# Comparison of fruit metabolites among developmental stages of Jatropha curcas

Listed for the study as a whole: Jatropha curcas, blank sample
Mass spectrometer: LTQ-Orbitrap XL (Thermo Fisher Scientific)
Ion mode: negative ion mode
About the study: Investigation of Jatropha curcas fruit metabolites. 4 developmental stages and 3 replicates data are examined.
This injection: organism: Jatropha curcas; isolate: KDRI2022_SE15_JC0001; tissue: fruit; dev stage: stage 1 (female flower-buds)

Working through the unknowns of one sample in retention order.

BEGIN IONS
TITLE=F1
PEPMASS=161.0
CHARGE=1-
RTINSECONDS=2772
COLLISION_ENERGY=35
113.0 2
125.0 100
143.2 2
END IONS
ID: Best ion formula, uncertain: C6H3Cl2O-. A better scan would help confirm this.

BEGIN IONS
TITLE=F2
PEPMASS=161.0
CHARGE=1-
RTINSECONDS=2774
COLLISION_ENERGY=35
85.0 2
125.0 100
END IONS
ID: Best ion formula, uncertain: C6H3Cl2O-. A better scan would help confirm this.

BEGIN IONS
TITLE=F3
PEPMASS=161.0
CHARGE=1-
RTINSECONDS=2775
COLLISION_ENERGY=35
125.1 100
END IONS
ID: Best ion formula, uncertain: C6H3Cl2O-. A better scan would help confirm this.

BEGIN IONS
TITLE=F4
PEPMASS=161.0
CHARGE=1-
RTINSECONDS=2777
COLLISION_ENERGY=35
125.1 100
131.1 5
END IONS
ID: Best ion formula, uncertain: C6H3Cl2O-. A better scan would help confirm this.

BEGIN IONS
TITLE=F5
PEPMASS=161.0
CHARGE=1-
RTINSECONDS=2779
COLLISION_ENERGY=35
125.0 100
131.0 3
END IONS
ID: Best ion formula, uncertain: C6H3Cl2O-. A better scan would help confirm this.

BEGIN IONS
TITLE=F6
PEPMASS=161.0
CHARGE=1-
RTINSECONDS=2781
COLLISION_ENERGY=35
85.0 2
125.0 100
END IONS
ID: Best ion formula, uncertain: C6H3Cl2O-. A better scan would help confirm this.

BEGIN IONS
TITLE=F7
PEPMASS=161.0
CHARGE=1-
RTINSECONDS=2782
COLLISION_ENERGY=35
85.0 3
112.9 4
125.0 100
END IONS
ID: Best ion formula, uncertain: C6H3Cl2O-. A better scan would help confirm this.

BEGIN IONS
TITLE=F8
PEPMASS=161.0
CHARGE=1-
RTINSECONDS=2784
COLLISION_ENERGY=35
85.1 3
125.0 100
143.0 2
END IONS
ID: Best ion formula, uncertain: C6H3Cl2O-. A better scan would help confirm this.

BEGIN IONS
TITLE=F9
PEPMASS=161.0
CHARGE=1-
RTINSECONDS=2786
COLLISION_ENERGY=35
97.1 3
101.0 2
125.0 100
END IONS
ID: Best ion formula, uncertain: C6H3Cl2O-. A better scan would help confirm this.

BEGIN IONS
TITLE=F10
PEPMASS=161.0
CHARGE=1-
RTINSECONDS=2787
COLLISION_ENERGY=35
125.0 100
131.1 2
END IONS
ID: Likely inorganic or metal-containing ion. Confidence 0.65.

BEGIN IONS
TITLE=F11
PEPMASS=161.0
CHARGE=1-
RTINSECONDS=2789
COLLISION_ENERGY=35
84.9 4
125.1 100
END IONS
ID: Best ion formula, uncertain: C6H3Cl2O-. Possibly formed in the source.

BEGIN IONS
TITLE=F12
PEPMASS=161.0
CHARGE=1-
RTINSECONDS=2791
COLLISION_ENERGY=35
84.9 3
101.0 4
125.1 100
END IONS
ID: Composition C6H3Cl2O-; not identified further. Possibly formed in the source.

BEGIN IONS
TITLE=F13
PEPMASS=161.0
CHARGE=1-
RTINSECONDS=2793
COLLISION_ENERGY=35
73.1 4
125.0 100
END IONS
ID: Best ion formula, uncertain: C6H3Cl2O-. A better scan would help confirm this.

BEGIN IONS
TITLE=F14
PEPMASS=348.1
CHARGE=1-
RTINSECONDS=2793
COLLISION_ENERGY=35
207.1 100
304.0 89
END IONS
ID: Tentatively Ampicillin, CC1(C)SC2C(NC(=O)C(N)c3ccccc3)C(=O)N2C1C(=O)O or a related isomer (C16H19N3O4S, [M-H]-). A better scan would help confirm this. Confidence 0.68.
Chance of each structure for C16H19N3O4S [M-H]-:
  Ampicillin, CC1(C)SC2C(NC(=O)C(N)c3ccccc3)C(=O)N2C1C(=O)O 68%
  Penicillin T, CC1(C)SC2C(NC(=O)Cc3ccc(N)cc3)C(=O)N2C1C(=O)O 3%
  something else 29%

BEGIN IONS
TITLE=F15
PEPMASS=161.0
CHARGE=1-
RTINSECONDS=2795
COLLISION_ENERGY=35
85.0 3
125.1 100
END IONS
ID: Best ion formula, uncertain: C6H3Cl2O-. A better scan would help confirm this.

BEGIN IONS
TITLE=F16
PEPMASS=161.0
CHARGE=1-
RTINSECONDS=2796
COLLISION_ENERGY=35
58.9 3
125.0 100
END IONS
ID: Best ion formula, uncertain: C6H3Cl2O-. A better scan would help confirm this.

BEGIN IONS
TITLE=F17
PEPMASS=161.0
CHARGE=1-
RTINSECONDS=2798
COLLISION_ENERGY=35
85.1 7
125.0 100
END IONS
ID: Best ion formula, uncertain: C6H3Cl2O-. A better scan would help confirm this.

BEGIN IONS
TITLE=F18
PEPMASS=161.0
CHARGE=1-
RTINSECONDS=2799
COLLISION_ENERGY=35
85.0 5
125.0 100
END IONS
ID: Best ion formula, uncertain: C6H3Cl2O-. A better scan would help confirm this.

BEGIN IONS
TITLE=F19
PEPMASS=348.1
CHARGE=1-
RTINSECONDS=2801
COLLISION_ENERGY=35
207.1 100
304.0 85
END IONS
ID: Tentatively Ampicillin, CC1(C)SC2C(NC(=O)C(N)c3ccccc3)C(=O)N2C1C(=O)O or a related isomer (C16H19N3O4S, [M-H]-). A better scan would help confirm this. Confidence 0.56.
Chance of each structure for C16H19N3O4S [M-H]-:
  Ampicillin, CC1(C)SC2C(NC(=O)C(N)c3ccccc3)C(=O)N2C1C(=O)O 56%
  CC1(C)SC2CN(NC(=O)Cc3ccccc3)C(=O)N2C1C(=O)O 6%
  Penicillin T, CC1(C)SC2C(NC(=O)Cc3ccc(N)cc3)C(=O)N2C1C(=O)O 6%
  cephradine, CC1=C(C(=O)O)N2C(=O)C(NC(=O)C(N)C3=CCC=CC3)C2SC1 4%
  something else 28%

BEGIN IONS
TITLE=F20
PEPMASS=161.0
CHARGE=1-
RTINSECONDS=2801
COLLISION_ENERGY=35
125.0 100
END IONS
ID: Best ion formula, uncertain: C6H3Cl2O-. A better scan would help confirm this.

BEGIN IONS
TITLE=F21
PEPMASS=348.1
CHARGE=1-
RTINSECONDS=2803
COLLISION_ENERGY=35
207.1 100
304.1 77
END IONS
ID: Tentatively Ampicillin, CC1(C)SC2C(NC(=O)C(N)c3ccccc3)C(=O)N2C1C(=O)O or a related isomer (C16H19N3O4S, [M-H]-). A better scan would help confirm this. Confidence 0.56.
Chance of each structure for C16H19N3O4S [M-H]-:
  Ampicillin, CC1(C)SC2C(NC(=O)C(N)c3ccccc3)C(=O)N2C1C(=O)O 56%
  CC1(C)SC2CN(NC(=O)Cc3ccccc3)C(=O)N2C1C(=O)O 6%
  Penicillin T, CC1(C)SC2C(NC(=O)Cc3ccc(N)cc3)C(=O)N2C1C(=O)O 6%
  cephradine, CC1=C(C(=O)O)N2C(=O)C(NC(=O)C(N)C3=CCC=CC3)C2SC1 4%
  something else 28%

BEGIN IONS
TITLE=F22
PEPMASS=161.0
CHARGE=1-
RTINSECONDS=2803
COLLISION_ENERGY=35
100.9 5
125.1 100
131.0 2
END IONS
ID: Best ion formula, uncertain: C6H3Cl2O-. A better scan would help confirm this.

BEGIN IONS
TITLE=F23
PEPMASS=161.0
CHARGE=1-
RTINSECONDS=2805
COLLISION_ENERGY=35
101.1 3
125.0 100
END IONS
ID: Best ion formula, uncertain: C6H3Cl2O-. A better scan would help confirm this.

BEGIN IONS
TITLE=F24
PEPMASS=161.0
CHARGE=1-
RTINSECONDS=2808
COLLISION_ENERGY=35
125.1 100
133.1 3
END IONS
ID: Best ion formula, uncertain: C6H3Cl2O-. A better scan would help confirm this.

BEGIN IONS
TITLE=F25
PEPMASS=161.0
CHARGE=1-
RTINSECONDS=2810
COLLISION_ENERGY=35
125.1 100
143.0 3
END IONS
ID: Best ion formula, uncertain: C6H3Cl2O-. A better scan would help confirm this.

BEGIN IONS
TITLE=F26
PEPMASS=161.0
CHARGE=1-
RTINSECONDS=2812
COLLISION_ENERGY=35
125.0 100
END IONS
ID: Best ion formula, uncertain: C6H3Cl2O-. A better scan would help confirm this.

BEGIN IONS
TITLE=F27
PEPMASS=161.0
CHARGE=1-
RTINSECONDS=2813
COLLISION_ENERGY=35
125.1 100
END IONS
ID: Best ion formula, uncertain: C6H3Cl2O-. A better scan would help confirm this.

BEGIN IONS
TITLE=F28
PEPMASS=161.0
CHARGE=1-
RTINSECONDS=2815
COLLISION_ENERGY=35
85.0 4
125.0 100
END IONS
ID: Best ion formula, uncertain: C6H3Cl2O-. A better scan would help confirm this.

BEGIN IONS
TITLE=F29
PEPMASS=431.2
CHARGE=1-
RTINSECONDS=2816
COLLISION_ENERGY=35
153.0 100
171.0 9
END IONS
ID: Tentatively the lipid LPA 18:3 (C21H37O7P, [M-H]-). A better scan would help confirm this. Confidence 0.66.

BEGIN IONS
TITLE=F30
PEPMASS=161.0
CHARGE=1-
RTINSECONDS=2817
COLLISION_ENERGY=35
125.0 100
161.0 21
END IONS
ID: Best ion formula, uncertain: C6H3Cl2O-. A better scan would help confirm this.
